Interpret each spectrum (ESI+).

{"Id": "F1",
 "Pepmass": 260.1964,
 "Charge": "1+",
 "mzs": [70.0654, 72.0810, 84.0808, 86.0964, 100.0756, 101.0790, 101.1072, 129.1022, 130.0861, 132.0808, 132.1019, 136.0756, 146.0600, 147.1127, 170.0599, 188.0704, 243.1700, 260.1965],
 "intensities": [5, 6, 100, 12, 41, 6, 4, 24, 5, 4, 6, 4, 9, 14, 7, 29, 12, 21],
 "ann": ["C4H8N+", "C4H10N+", "C5H10N+", "C5H12N+", "C5H10NO+", "", "C5H13N2+", "C6H13N2O+", "C6H12NO2+", "", "C6H14NO2+", "", "", "C6H15N2O2+", "", "", "C12H23N2O3+ (NH3 lost)", "precursor"]}
Call: Tentatively Lysyl-Isoleucine, CCC(C)C(NC(=O)C(N)CCCCN)C(=O)O or a related isomer (C12H25N3O3, [M+H]+). RT 79 s.

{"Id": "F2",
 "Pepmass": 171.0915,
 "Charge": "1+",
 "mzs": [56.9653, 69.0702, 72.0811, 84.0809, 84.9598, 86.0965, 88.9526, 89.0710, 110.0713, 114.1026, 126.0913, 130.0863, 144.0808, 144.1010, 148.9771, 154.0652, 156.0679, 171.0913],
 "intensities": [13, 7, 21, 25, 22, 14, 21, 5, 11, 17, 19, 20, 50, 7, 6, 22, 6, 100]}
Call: C11H11N2+; most likely C11H10N2 as [M+H]+. No structure assigned. RT 83 s.

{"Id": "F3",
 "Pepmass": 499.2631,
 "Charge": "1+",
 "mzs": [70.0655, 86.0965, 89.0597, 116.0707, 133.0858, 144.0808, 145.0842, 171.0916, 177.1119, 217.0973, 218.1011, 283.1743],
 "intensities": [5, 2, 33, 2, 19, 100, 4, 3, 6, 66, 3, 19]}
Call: Small ions: 144.0808 C10H10N+, 89.0597 C4H9O2+. Commonly read as 89.0597 (polyethylene glycol unit), though other structures fit. Formula candidates: C24H39N2O9+, score 0.17. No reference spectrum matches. RT 84 s.

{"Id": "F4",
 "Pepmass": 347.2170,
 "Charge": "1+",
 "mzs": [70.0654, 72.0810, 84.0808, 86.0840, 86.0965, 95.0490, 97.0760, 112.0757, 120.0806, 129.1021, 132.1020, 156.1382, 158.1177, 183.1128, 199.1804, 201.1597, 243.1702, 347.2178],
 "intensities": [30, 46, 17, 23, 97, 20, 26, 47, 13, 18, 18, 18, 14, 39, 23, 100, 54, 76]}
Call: Losses from the precursor: C6H10O4 to 201.1597. Formula candidates: C16H31N2O6+, score 0.70. Top candidate: [M+H]+ of C16H30N2O6. Under C16H31N2O6+: peaks explained: 243.1702 C12H23N2O3+, 201.1597 C10H21N2O2+, 199.1804 C11H23N2O+, 183.1128 C9H15N2O2+, 158.1177 C8H16NO2+, 156.1382 C9H18NO+, 132.1020 C6H14NO2+, 129.1021 C6H13N2O+, 120.0806 C8H10N+, 112.0757 C6H10NO+, 97.0760 C5H9N2+, 95.0490 C6H7O+, 86.0965 C5H12N+, 84.0808 C5H10N+, 72.0810 C4H10N+, 70.0654 C4H8N+. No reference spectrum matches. RT 76 s.

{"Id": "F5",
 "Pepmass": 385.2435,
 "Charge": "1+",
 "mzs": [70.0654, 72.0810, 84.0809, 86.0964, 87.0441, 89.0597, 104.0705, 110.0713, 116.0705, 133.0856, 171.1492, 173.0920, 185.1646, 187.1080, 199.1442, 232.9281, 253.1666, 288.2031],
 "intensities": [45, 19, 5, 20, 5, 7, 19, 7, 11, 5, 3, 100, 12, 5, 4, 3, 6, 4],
 "ann": ["C4H8N+", "C4H10N+", "C5H10N+", "C5H12N+", "C4H7O2+", "", "C4H10NO2+", "C5H8N3+", "C5H10NO2+", "", "", "C7H13N2O3+", "C10H21N2O+", "C8H15N2O3+", "", "", "C12H21N4O2+", ""]}
Call: C18H33N4O5+; most likely C18H32N4O5 as [M+H]+. No structure assigned. RT 73 s.
Candidates for C18H32N4O5 [M+H]+, with the chance of each: CC(C)CC(NC(=O)C(N)C(C)C)C(=O)N1CCCC1C(=O)NCC(=O)O (11%); CCC(C)C(NC(=O)C(N)C(C)C)C(=O)N1CCCC1C(=O)NCC(=O)O (in silico) (4%); none of these (85%)

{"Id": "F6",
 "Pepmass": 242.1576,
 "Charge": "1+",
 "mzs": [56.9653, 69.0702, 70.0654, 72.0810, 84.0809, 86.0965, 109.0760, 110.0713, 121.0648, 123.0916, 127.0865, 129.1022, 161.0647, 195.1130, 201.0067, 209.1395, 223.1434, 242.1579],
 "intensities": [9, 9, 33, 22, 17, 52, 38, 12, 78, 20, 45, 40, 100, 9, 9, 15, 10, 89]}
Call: Small ions: 129.1022 C6H13N2O+, 86.0965 C5H12N+, 84.0809 C5H10N+, 72.0810 C4H10N+, 70.0654 C4H8N+, 69.0702 C5H9+. Commonly read as 86.0965 (leucine or isoleucine immonium), 84.0809 (lysine or pipecolate immonium), 70.0654 (proline immonium), though other structures fit. No confident formula. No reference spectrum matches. RT 81 s.

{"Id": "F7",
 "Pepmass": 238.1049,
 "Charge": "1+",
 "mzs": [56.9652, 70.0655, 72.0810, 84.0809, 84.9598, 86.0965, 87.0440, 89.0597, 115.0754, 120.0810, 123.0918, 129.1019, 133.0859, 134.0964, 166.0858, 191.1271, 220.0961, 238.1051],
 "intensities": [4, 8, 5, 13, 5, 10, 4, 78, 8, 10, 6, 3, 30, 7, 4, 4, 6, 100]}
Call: Small ions: 115.0754 C6H11O2+, 89.0597 C4H9O2+, 87.0440 C4H7O2+, 86.0965 C5H12N+, 84.0809 C5H10N+, 72.0810 C4H10N+, 70.0655 C4H8N+. Commonly read as 89.0597 (polyethylene glycol unit), 84.0809 (lysine or pipecolate immonium), though other structures fit. Formula candidates: C10H17NNaO4+, score 0.18. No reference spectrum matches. RT 86 s.

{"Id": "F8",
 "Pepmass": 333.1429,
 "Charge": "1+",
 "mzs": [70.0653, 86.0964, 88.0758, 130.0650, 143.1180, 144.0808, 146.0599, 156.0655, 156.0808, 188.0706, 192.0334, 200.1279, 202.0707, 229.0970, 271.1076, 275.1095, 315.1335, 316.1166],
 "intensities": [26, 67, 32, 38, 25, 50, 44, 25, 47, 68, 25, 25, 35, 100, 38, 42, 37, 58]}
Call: Reads as metal adduct ion. RT 79 s.

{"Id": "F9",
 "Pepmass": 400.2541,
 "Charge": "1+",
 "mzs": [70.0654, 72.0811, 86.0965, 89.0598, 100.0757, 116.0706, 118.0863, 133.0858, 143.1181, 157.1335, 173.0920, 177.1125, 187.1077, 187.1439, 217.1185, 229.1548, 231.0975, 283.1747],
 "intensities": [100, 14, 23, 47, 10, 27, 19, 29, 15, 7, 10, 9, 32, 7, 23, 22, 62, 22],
 "ann": ["", "", "", "C4H9O2+", "", "", "", "", "", "", "", "C8H17O4+", "", "", "", "", "", "C12H27O7+"]}
Call: Ion formula probably C17H38NO9+. The call may need more than this one scan. RT 88 s.

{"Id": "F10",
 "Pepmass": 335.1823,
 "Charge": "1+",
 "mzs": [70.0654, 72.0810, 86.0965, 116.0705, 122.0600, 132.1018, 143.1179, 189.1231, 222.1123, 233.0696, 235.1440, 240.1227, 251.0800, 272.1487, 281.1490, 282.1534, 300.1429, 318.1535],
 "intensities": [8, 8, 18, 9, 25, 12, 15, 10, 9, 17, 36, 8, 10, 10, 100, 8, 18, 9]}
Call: Small ions: 143.1179 C7H15N2O+, 132.1018 C6H14NO2+, 122.0600 C7H8NO+, 116.0705 C5H10NO2+, 86.0965 C5H12N+, 72.0810 C4H10N+, 70.0654 C4H8N+. Commonly read as 86.0965 (leucine or isoleucine immonium), though other structures fit. Formula candidates: C14H27N2O7+, score 0.44; C15H23N6O3+, score 0.16. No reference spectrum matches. RT 68 s.

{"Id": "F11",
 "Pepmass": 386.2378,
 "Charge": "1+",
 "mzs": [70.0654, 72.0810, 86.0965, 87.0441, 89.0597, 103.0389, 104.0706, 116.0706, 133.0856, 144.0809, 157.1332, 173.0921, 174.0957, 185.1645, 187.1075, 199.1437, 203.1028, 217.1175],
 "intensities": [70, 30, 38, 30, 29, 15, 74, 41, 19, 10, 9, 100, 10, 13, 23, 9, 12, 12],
 "ann": ["", "", "", "C4H7O2+", "C4H9O2+", "C4H7O3+", "", "", "", "", "", "", "", "", "", "", "", ""]}
Call: Composition C16H36NO9+; not identified further. A better scan would help confirm this. RT 82 s.

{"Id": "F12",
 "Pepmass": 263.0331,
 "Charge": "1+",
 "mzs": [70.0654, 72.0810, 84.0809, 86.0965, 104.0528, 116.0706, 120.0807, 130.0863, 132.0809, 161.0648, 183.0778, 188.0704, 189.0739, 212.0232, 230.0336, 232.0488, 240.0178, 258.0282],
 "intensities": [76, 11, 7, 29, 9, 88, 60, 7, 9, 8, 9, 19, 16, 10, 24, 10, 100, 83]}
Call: Small ions: 116.0706 C5H10NO2+, 84.0809 C5H10N+, 72.0810 C4H10N+, 70.0654 C4H8N+. Commonly read as 70.0654 (proline immonium), though other structures fit. No confident formula. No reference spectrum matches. RT 72 s.

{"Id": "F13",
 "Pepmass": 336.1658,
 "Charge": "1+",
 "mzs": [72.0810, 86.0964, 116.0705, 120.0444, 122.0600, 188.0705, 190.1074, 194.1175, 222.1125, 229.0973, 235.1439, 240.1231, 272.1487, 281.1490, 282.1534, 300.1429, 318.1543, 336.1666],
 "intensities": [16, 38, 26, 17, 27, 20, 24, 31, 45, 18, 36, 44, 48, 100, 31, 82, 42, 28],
 "ann": ["C4H10N+", "C5H12N+", "C5H10NO2+", "C7H6NO+", "C7H8NO+", "C11H10NO2+", "C8H16NO4+", "C11H16NO2+", "C12H16NO3+", "", "", "C12H18NO4+ (C2H8O4 lost)", "C13H22NO5+ (CH2O2 + H2O lost)", "", "", "C14H22NO6+ (2 H2O lost)", "C14H24NO7+ (H2O lost)", "precursor"]}
Call: C14H26NO8+; most likely C14H25NO8 as [M+H]+. No structure assigned. RT 68 s.

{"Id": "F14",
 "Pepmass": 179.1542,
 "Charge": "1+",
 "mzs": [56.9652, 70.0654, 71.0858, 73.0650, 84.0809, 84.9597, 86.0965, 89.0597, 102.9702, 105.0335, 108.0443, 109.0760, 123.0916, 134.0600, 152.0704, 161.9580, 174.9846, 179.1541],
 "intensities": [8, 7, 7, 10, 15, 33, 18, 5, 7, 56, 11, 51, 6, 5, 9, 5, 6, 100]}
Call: Composition C11H19N2+; not identified further. RT 75 s.

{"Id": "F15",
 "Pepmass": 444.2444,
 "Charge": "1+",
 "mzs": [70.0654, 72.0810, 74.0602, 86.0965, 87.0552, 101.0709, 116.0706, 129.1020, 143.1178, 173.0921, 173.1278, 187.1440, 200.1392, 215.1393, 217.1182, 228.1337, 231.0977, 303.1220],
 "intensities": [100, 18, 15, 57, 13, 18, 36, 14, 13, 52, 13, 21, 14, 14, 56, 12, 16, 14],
 "ann": ["C4H8N+", "C4H10N+", "C3H8NO+", "C5H12N+", "C3H7N2O+", "C4H9N2O+", "C5H10NO2+", "C6H13N2O+", "C7H15N2O+", "C7H13N2O3+", "C8H17N2O2+", "C9H19N2O2+", "C9H18N3O2+", "C10H19N2O3+", "C9H17N2O4+", "C10H18N3O3+", "C9H15N2O5+", ""]}
Call: C19H34N5O7+; most likely C19H33N5O7 as [M+H]+. No structure assigned. A better scan would help confirm this. RT 71 s.

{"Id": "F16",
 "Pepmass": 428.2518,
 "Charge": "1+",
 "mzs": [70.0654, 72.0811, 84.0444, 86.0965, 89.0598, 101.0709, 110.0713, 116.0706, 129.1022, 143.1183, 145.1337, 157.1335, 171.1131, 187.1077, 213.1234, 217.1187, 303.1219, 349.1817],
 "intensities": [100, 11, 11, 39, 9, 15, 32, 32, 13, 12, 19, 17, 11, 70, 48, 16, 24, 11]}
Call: Small ions: 157.1335 C8H17N2O+, 145.1337 C7H17N2O+, 143.1183 C7H15N2O+, 129.1022 C6H13N2O+, 116.0706 C5H10NO2+, 110.0713 C5H8N3+, 101.0709 C4H9N2O+, 89.0598 C4H9O2+, 86.0965 C5H12N+, 84.0444 C4H6NO+, 72.0811 C4H10N+, 70.0654 C4H8N+. Commonly read as 110.0713 (histidine immonium), 86.0965 (leucine or isoleucine immonium), 70.0654 (proline immonium), though other structures fit. No confident formula. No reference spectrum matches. RT 80 s.

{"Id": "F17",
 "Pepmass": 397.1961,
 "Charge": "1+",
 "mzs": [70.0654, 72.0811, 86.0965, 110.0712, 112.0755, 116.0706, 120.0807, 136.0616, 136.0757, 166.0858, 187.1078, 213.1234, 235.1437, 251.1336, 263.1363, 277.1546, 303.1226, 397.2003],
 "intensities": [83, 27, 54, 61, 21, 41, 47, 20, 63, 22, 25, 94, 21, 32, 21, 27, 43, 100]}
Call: Losses from the precursor: C6H10O5 to 235.1437. Formula candidates: C19H29N2O7+, score 0.69. Top candidate: [M+H]+ of C19H28N2O7. Under C19H29N2O7+: peaks explained: 303.1226 C17H19O5+, 277.1546 C15H21N2O3+, 235.1437 C13H19N2O2+, 213.1234 C10H17N2O3+, 187.1078 C8H15N2O3+, 166.0858 C9H12NO2+, 136.0757 C8H10NO+, 120.0807 C8H10N+, 116.0706 C5H10NO2+, 112.0755 C6H10NO+, 86.0965 C5H12N+, 72.0811 C4H10N+, 70.0654 C4H8N+. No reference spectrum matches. RT 65 s.

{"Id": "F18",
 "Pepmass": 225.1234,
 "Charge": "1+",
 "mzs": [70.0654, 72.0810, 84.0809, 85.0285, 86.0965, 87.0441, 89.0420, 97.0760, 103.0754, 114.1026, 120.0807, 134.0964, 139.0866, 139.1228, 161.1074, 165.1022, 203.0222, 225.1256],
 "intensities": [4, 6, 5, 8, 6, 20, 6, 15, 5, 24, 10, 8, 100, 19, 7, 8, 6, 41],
 "ann": ["C4H8N+", "C4H10N+", "C5H10N+", "C4H5O2+", "C5H12N+", "C4H7O2+", "", "C5H9N2+", "C5H11O2+", "", "C8H10N+", "C9H12N+ (C2H5NO3 lost)", "C7H11N2O+ (C4H6O2 lost)", "C8H15N2+ (C3H2O3 lost)", "C10H13N2+ (CH2O2 + H2O lost)", "C9H13N2O+ (C2H4O2 lost)", "", "precursor"]}
Call: C11H17N2O3+; most likely C11H16N2O3 as [M+H]+. No structure assigned. RT 72 s.

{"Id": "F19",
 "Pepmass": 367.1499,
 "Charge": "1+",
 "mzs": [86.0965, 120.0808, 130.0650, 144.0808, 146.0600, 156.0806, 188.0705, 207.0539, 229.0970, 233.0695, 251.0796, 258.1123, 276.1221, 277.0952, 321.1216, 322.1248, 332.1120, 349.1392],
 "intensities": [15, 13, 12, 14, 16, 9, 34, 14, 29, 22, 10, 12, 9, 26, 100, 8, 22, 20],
 "ann": ["C5H12N+", "C8H10N+", "C9H8N+", "C10H10N+", "C9H8NO+", "C11H10N+", "C11H10NO2+", "", "C13H13N2O2+", "", "C12H13NO5+•", "C15H16NO3+", "C15H18NO4+ (C2H5NO3 lost)", "C14H15NO5+•", "C16H19NO6+•", "", "C17H18NO6+ (H2O + NH3 lost)", "C17H21N2O6+ (H2O lost)"]}
Call: Likely 1-beta-D-Glucopyranosyl-L-tryptophan, NC(Cc1cn(C2OC(CO)C(O)C(O)C2O)c2ccccc12)C(=O)O or a close isomer (C17H22N2O7, [M+H]+). RT 66 s.
Candidates for C17H22N2O7 [M+H]+, with the chance of each: 1-beta-D-Glucopyranosyl-L-tryptophan, NC(Cc1cn(C2OC(CO)C(O)C(O)C2O)c2ccccc12)C(=O)O (33%); Tryptophan 2-C-mannoside, NC(Cc1c(C2OC(CO)C(O)C(O)C2O)[nH]c2ccccc12)C(=O)O (6%); O=C(O)C1Cc2c([nH]c3ccccc23)C(C(O)C(O)C(O)C(O)CO)N1 (4%); none of these (57%)

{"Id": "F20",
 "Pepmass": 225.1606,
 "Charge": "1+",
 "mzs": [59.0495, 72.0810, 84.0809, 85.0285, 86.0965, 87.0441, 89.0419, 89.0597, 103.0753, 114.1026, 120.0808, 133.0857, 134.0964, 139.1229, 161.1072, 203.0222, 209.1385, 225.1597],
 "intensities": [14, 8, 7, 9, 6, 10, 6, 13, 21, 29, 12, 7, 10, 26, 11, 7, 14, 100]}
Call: Losses from the precursor: C3H9NO2 to 134.0964. Small ions: 139.1229 C8H15N2+, 134.0964 C9H12N+, 120.0808 C8H10N+, 103.0753 C5H11O2+, 89.0597 C4H9O2+, 87.0441 C4H7O2+, 86.0965 C5H12N+, 85.0285 C4H5O2+, 84.0809 C5H10N+, 72.0810 C4H10N+, 59.0495 C3H7O+. Commonly read as 120.0808 (phenylalanine immonium), 89.0597 (polyethylene glycol unit), 86.0965 (leucine or isoleucine immonium), though other structures fit. No confident formula. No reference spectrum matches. RT 68 s.

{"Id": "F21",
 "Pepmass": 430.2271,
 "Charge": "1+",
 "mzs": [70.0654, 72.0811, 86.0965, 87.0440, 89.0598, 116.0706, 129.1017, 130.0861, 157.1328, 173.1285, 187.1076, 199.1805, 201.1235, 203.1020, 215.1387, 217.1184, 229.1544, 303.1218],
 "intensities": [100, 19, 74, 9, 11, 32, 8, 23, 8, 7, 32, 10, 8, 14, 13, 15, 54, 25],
 "ann": ["C4H8N+", "C4H10N+", "C5H12N+", "C4H7O2+", "C4H9O2+", "C5H10NO2+", "C6H13N2O+", "C6H12NO2+", "C8H17N2O+", "C8H17N2O2+", "C8H15N2O3+", "C11H23N2O+", "C9H17N2O3+", "C8H15N2O4+", "C10H19N2O3+", "C9H17N2O4+", "C11H21N2O3+", ""]}
Call: C18H32N5O7+; most likely C18H31N5O7 as [M+H]+. No structure assigned. RT 76 s.

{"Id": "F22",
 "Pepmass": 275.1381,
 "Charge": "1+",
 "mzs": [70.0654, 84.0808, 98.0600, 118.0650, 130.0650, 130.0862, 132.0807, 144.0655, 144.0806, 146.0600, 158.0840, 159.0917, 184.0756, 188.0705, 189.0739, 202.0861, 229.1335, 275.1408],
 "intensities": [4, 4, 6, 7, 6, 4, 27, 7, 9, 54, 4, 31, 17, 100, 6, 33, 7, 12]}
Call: Reads as calcium adduct ion (CaC9H26NO4Na+). RT 89 s.

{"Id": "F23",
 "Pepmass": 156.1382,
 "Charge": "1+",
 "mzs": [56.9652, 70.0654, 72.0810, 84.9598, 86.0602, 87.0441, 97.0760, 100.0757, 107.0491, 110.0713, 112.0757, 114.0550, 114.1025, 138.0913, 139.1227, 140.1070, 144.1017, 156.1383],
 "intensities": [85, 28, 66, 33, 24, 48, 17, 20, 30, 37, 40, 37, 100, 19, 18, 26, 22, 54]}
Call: Ion formula probably C9H18NO+. RT 84 s.

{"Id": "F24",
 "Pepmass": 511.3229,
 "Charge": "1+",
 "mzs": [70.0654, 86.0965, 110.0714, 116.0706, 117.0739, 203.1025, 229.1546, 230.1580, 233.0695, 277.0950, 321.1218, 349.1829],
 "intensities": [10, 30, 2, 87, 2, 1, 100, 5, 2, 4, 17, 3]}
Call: Small ions: 116.0706 C5H10NO2+, 86.0965 C5H12N+, 70.0654 C4H8N+. Commonly read as 86.0965 (leucine or isoleucine immonium), though other structures fit. No confident formula. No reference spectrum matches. RT 70 s.

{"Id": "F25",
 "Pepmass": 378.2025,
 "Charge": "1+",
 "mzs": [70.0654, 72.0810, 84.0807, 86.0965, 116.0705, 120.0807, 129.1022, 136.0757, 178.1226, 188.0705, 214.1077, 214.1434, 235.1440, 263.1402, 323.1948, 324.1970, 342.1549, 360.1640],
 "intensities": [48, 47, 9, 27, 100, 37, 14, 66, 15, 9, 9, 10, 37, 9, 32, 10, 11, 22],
 "ann": ["C4H8N+", "C4H10N+", "C5H10N+", "C5H12N+", "C5H10NO2+", "C8H10N+", "C6H13N2O+", "C8H10NO+", "C11H16NO+", "C11H10NO2+", "C10H16NO4+", "C11H20NO3+", "C13H19N2O2+", "C14H19N2O3+", "", "", "", ""]}
Call: Tentatively Tyr-Val-Pro, CC(C)C(NC(=O)C(N)Cc1ccc(O)cc1)C(=O)N1CCCC1C(=O)O or a related isomer (C19H27N3O5, [M+H]+). A better scan would help confirm this. RT 66 s.
Candidates for C19H27N3O5 [M+H]+, with the chance of each: Val-Tyr-Pro, CC(C)C(N)C(=O)NC(Cc1ccc(O)cc1)C(=O)N1CCCC1C(=O)O (25%); Tyr-Val-Pro, CC(C)C(NC(=O)C(N)Cc1ccc(O)cc1)C(=O)N1CCCC1C(=O)O (18%); none of these (57%)

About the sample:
Sample origin: Homo sapiens
Acquired on: Q Exactive
Study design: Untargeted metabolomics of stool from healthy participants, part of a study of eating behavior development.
Material: stool
Clinical group: healthy
Extract: ethanol-water (9:1)
Method: C18 RP-UHPLC, Q Exactive, positive mode
Data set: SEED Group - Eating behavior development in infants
Keywords: Metabolomics
Repository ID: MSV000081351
